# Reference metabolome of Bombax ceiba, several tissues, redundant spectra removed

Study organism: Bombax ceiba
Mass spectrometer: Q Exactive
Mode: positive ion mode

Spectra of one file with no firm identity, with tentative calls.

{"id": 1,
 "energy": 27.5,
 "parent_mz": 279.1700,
 "ms2": [[86.0969,1.00,"C5H12N+"],[120.0809,0.36,"C8H10N+"],[149.0232,0.19,"C8H5O3+"],[166.0861,0.09,"C9H12NO2+"]]}
Call: Tentatively H-Leu-Phe-OH, CC(C)CC(N)C(=O)NC(Cc1ccccc1)C(=O)O or a related isomer (C15H22N2O3, [M+H]+). Class: Carboxylic acids and derivatives.
Candidates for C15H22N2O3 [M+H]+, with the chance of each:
- H-Leu-Phe-OH, CC(C)CC(N)C(=O)NC(Cc1ccccc1)C(=O)O 0.52
- H-Ile-Phe, CCC(C)C(N)C(=O)NC(Cc1ccccc1)C(=O)O 0.06
- none of these 0.42

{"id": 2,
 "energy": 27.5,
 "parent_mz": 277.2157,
 "ms2": [[55.0187,0.67,"C3H3O+"],[55.0550,0.43,"C4H7+"],[67.0549,0.53,"C5H7+"],[79.0548,0.44,"C6H7+"],[81.0704,0.58,"C6H9+"],[91.0546,0.38,"C7H7+"],[93.0704,0.59,"C7H9+"],[95.0860,0.38,"C7H11+"],[111.0807,0.64,"C7H11O+"],[277.2159,1.00,"precursor"]]}
Call: Tentatively the lipid FA 18:3;O (C18H30O3, [M+H-H2O]+).

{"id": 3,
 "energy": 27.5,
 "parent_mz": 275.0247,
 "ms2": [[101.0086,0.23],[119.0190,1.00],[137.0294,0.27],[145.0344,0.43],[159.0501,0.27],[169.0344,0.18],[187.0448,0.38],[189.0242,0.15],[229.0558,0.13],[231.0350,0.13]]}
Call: Losses from the precursor: CO2 to 231.0350, C3H2O3 to 189.0242. Formula: undetermined. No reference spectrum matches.

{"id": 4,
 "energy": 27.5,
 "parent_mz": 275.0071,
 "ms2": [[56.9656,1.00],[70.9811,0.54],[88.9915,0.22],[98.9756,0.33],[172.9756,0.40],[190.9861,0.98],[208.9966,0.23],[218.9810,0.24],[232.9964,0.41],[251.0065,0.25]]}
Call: Likely calcium adduct ion: CaC8H11O8+.

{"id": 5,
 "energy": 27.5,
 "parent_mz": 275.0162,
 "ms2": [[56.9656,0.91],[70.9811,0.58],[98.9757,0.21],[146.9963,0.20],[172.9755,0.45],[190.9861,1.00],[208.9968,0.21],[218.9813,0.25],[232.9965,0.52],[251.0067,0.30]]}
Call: Likely calcium adduct ion: CaC5H12N2O7Na+.

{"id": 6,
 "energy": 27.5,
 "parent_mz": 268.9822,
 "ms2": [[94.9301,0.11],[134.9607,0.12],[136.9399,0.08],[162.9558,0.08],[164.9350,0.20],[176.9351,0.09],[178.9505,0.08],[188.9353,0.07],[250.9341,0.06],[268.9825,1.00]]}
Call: Reads as inorganic or metal-containing ion.

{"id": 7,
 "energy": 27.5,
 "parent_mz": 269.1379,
 "ms2": [[55.0550,0.19,"C4H7+"],[71.0498,0.07,"C4H7O+"],[79.0548,0.26,"C6H7+"],[81.0705,1.00,"C6H9+"],[83.0497,0.67,"C5H7O+"],[85.0655,0.09,"C5H9O+"],[109.0651,0.52,"C7H9O+"],[111.0443,0.23,"C6H7O2+"],[141.0909,0.42,"C8H13O2+"],[269.1385,0.08,"precursor"]]}
Call: Likely formula C14H20O5 ([M+H]+, ion C14H21O5+).

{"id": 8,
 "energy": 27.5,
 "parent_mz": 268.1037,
 "ms2": [[136.0617,1.00,"C5H6N5+ protonated adenine"],[268.1033,0.03,"precursor"]]}
Call: [M+H]+ of C10H13N5O4, probably Adenosine, Nc1ncnc2c1ncn2C1OC(CO)C(O)C1O.
Candidates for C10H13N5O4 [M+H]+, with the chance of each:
- Adenosine, Nc1ncnc2c1ncn2C1OC(CO)C(O)C1O 0.84
- none of these 0.16

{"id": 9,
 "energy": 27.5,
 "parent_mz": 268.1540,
 "ms2": [[136.0617,1.00],[177.0782,0.24,"C10H11NO2+•"],[206.1173,0.94,"C12H16NO2+"],[250.1436,0.16,"C14H20NO3+"],[268.1539,0.24,"precursor"]]}
Call: Tentative composition C14H22NO4+.

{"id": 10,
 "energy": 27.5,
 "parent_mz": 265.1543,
 "ms2": [[55.0550,0.12,"C4H7+"],[72.0814,1.00,"C4H10N+"],[120.0809,0.14,"C8H10N+"],[166.0862,0.10,"C9H12NO2+"]]}
Call: Likely Valylphenylalanine, CC(C)C(N)C(=O)NC(Cc1ccccc1)C(=O)O or a close isomer (C14H20N2O3, [M+H]+). Class: Carboxylic acids and derivatives.
Candidates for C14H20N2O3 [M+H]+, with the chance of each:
- Valylphenylalanine, CC(C)C(N)C(=O)NC(Cc1ccccc1)C(=O)O 0.77
- none of these 0.23

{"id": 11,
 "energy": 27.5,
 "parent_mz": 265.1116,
 "ms2": [[56.9656,0.05],[81.0453,0.13,"C4H5N2+"],[121.0167,0.04],[122.0714,1.00,"C6H8N3+"],[144.0477,0.27,"C6H10NOS+"],[163.0267,0.08],[261.0305,0.11]]}
Call: Tentative composition C12H17N4OS+. The call may need more than this one scan.

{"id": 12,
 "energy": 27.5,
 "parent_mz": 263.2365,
 "ms2": [[67.0549,0.88,"C5H7+"],[69.0706,0.18,"C5H9+"],[79.0548,0.25,"C6H7+"],[81.0704,1.00,"C6H9+"],[91.0547,0.18,"C7H7+"],[93.0703,0.24,"C7H9+"],[95.0859,0.92,"C7H11+"],[109.1013,0.44,"C8H13+"],[245.2261,0.38,"C18H29+"],[263.2365,0.69,"precursor"]]}
Call: The ion is C18H31O+. Class: Fatty Acyls.

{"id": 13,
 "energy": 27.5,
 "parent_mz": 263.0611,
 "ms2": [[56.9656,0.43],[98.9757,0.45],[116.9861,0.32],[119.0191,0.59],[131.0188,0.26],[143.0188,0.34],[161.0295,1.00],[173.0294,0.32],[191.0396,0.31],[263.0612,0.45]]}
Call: Losses from the precursor: C5H8O4 to 131.0188. Formula: undetermined. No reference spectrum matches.

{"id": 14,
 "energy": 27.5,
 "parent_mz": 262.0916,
 "ms2": [[54.0346,0.30,"C3H4N+"],[59.0499,0.59,"C3H7O+"],[103.0392,0.25,"C4H7O3+"],[110.0239,0.18,"C5H4NO2+"],[114.0551,1.00,"C5H8NO2+"],[116.0707,0.15,"C5H10NO2+"],[128.0705,0.16,"C6H10NO2+"],[132.9581,0.23],[184.0602,0.15,"C8H10NO4+"],[262.0915,0.55,"precursor"]]}
Call: Likely formula C10H15NO7 ([M+H]+, ion C10H16NO7+).

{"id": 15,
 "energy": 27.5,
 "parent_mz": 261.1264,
 "ms2": [[55.0550,0.21,"C4H7+"],[81.0704,0.25,"C6H9+"],[100.1124,0.47,"C6H14N+"],[116.0165,0.32,"C4H6NOS+"],[116.0529,0.23,"C5H10NS+"],[141.0730,0.21,"C8H13S+"],[158.0997,1.00,"C8H16NS+"],[158.1174,0.52,"C8H16NO2+"],[244.1001,0.51,"C11H18NO3S+"],[261.1265,0.64,"precursor"]]}
Call: Tentatively 2-[(2-pentyl-1,3-thiazolidine-4-carbonyl)amino]acetic acid, CCCCCC1NC(C(=O)NCC(=O)O)CS1 or a related isomer (C11H20N2O3S, [M+H]+). Class: Carboxylic acids and derivatives.
Candidates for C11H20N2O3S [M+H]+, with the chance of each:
- 2-[(2-pentyl-1,3-thiazolidine-4-carbonyl)amino]acetic acid, CCCCCC1NC(C(=O)NCC(=O)O)CS1 0.65
- none of these 0.35

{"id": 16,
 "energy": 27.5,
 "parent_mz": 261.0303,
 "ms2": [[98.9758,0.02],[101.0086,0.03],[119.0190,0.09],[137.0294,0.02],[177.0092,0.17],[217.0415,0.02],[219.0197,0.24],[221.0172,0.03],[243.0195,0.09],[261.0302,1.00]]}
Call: Losses from the precursor: H2O to 243.0195, C2H2O to 219.0197, CO2 to 217.0415. Formula: undetermined. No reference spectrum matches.

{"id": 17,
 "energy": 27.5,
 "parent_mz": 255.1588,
 "ms2": [[57.0343,0.51,"C3H5O+"],[67.0549,0.84,"C5H7+"],[69.0706,0.35,"C5H9+"],[79.0548,0.71,"C6H7+"],[81.0704,0.50,"C6H9+"],[93.0703,0.89,"C7H9+"],[98.9846,0.32],[107.0857,0.52,"C8H11+"],[135.1167,1.00,"C10H15+"],[255.1578,0.35,"precursor"]]}
Call: Likely formula C14H22O4 ([M+H]+, ion C14H23O4+).

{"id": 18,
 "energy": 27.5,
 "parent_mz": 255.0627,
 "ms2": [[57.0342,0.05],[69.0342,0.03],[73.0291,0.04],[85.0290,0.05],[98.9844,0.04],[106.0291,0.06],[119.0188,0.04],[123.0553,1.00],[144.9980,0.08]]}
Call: By mass alone: 123.0553 C6H7N2O+, 85.0290 C4H5O2+. Formula: undetermined. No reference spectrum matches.

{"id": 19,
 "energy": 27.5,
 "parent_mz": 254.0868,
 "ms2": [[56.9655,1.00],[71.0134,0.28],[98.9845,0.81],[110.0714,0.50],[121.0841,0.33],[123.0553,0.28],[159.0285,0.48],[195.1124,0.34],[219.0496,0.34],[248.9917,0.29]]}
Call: Tentative composition C8H16NO8+. The call may need more than this one scan. Much of the strong signal is not assigned to this ion.

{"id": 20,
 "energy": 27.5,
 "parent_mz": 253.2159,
 "ms2": [[55.0550,0.24,"C4H7+"],[67.0549,0.26,"C5H7+"],[69.0706,0.32,"C5H9+"],[81.0704,0.38,"C6H9+"],[83.0861,0.20,"C6H11+"],[95.0859,0.30,"C7H11+"],[97.1015,0.16,"C7H13+"],[98.9845,1.00],[109.1013,0.17,"C8H13+"],[133.1012,0.14,"C10H13+"]]}
Call: The ion is C16H29O2+.

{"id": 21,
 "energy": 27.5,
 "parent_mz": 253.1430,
 "ms2": [[67.0550,0.37,"C5H7+"],[81.0705,0.42,"C6H9+"],[91.0547,0.31,"C7H7+"],[98.9845,0.80],[105.0701,0.28,"C8H9+"],[107.0857,0.22,"C8H11+"],[109.1014,0.42,"C8H13+"],[133.1011,0.50,"C10H13+"],[151.1116,0.29,"C10H15O+"],[253.1430,1.00,"precursor"]]}
Call: The ion is C14H21O4+.

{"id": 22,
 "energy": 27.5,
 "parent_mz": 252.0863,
 "ms2": [[98.9845,0.10],[103.0544,0.08,"C8H7+"],[118.0652,0.09,"C8H8N+"],[120.0808,1.00,"C8H10N+ phenylalanine immonium"],[146.0597,0.17,"C9H8NO+"],[188.0704,0.16,"C11H10NO2+"],[206.0809,0.52,"C11H12NO3+"]]}
Call: [M+H]+ of C12H13NO5, probably n-carboxyacetyl-d-phenylalanine, O=C(O)CC(=O)NC(Cc1ccccc1)C(=O)O. Class: Carboxylic acids and derivatives.
Candidates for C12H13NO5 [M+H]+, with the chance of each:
- n-carboxyacetyl-d-phenylalanine, O=C(O)CC(=O)NC(Cc1ccccc1)C(=O)O 0.75
- none of these 0.25

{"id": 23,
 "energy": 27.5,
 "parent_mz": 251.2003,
 "ms2": [[67.0550,0.43,"C5H7+"],[79.0549,0.28,"C6H7+"],[81.0705,0.53,"C6H9+"],[93.0703,0.45,"C7H9+"],[95.0860,0.53,"C7H11+"],[98.9846,1.00],[105.0702,0.22,"C8H9+"],[107.0858,0.27,"C8H11+"],[109.1015,0.23,"C8H13+"],[251.2007,0.30,"precursor"]]}
Call: The ion is C16H27O2+.

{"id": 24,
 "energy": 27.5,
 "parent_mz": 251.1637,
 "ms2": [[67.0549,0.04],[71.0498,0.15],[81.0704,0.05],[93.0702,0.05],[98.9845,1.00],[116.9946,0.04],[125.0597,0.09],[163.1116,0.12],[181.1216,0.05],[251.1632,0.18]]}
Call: Likely formula C15H22O3 ([M+H]+, ion C15H23O3+). Much of the strong signal is not assigned to this ion.

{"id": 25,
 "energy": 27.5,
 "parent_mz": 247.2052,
 "ms2": [[67.0549,0.37,"C5H7+"],[79.0548,0.33,"C6H7+"],[81.0704,1.00,"C6H9+"],[91.0546,0.12,"C7H7+"],[93.0703,0.24,"C7H9+"],[95.0859,0.20,"C7H11+"],[107.0858,0.18,"C8H11+"],[109.0650,0.33,"C7H9O+"],[121.1012,0.16,"C9H13+"],[247.2053,0.50,"precursor"]]}
Call: Tentatively the lipid FA 17:3 (C17H28O2, [M+H-H2O]+).

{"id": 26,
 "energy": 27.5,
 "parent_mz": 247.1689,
 "ms2": [[56.9656,0.36],[85.0289,0.45,"C4H5O2+"],[98.9757,0.35],[105.0702,0.45,"C8H9+"],[145.1010,0.46,"C11H13+"],[159.1168,0.34,"C12H15+"],[224.0353,1.00],[239.0590,0.47],[242.0463,0.38],[247.1691,0.67,"precursor"]]}
Call: The ion is C16H23O2+.

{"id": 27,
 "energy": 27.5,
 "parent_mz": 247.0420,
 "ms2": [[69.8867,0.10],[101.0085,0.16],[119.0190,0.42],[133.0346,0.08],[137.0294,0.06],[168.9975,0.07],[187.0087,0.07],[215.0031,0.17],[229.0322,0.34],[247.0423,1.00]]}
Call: Likely formula C7H12O8 ([M+Na]+, ion C7H12NaO8+).

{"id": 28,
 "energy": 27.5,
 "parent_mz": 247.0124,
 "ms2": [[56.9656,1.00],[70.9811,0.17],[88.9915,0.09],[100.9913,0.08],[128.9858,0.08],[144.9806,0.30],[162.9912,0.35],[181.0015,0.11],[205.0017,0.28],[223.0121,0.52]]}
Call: Likely calcium adduct ion: CaC7H11O7+.

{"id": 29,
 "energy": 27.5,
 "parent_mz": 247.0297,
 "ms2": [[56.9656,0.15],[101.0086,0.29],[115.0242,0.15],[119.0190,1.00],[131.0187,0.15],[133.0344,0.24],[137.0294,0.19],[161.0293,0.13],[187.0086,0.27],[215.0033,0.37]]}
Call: Losses from the precursor: CH4O to 215.0033, C2H4O2 to 187.0086, C3H2O3 to 161.0293. Formula: undetermined. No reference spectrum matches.

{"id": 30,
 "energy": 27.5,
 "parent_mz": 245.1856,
 "ms2": [[86.0969,1.00,"C5H12N+"],[245.1861,0.04,"precursor"]]}
Call: Tentatively Leucylleucine, CC(C)CC(N)C(=O)NC(CC(C)C)C(=O)O or a related isomer (C12H24N2O3, [M+H]+). Class: Carboxylic acids and derivatives.
Candidates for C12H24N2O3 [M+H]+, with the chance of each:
- Leucylleucine, CC(C)CC(N)C(=O)NC(CC(C)C)C(=O)O 0.55
- H-Leu-Ile-OH, CCC(C)C(NC(=O)C(N)CC(C)C)C(=O)O 0.05
- H-Ile-Leu-OH, CCC(C)C(N)C(=O)NC(CC(C)C)C(=O)O 0.04
- Isoleucylisoleucine, CCC(C)C(N)C(=O)NC(C(=O)O)C(C)CC 0.03
- none of these 0.33

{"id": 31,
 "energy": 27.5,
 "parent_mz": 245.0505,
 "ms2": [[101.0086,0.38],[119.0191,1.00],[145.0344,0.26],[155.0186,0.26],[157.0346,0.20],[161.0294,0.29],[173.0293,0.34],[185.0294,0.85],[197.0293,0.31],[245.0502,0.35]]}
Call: Losses from the precursor: C2H4O2 to 185.0294. Formula: undetermined. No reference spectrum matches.

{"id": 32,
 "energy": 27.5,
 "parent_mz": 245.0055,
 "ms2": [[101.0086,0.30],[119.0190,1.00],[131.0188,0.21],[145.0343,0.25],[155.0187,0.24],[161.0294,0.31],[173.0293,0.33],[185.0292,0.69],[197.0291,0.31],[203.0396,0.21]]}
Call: Formula: undetermined. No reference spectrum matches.

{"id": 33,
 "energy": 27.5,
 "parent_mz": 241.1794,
 "ms2": [[67.0549,0.23,"C5H7+"],[71.0498,1.00,"C4H7O+"],[79.0547,0.13,"C6H7+"],[81.0704,0.36,"C6H9+"],[91.0546,0.09,"C7H7+"],[93.0703,0.25,"C7H9+"],[95.0858,0.18,"C7H11+"],[135.1166,0.15,"C10H15+"],[149.1324,0.09,"C11H17+"],[159.1165,0.16,"C12H15+"]]}
Call: Likely formula C14H24O3 ([M+H]+, ion C14H25O3+).
Candidates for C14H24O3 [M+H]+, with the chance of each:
- methyl 12-methoxydodeca-9,11-dienoate, COC=CC=CCCCCCCCC(=O)OC 0.21
- none of these 0.79

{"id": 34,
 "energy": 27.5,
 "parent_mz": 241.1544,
 "ms2": [[56.9656,0.07],[58.0659,0.20,"C3H8N+"],[70.0658,0.03,"C4H8N+"],[84.0813,0.11,"C5H10N+"],[98.9756,0.08],[116.9860,0.08],[128.1070,0.04,"C7H14NO+"],[134.9964,0.05],[196.0968,0.05,"C10H14NO3+"],[241.1543,1.00,"precursor"]]}
Call: Tentative composition C12H21N2O3+. The call may need more than this one scan.
